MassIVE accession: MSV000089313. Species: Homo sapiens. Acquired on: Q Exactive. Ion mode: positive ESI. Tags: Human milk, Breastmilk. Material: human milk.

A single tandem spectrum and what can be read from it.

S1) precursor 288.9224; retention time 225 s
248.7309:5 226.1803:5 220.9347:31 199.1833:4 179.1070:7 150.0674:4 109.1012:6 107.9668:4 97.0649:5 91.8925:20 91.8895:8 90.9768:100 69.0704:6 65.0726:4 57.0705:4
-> Likely inorganic or metal-containing ion. Confidence 0.80.
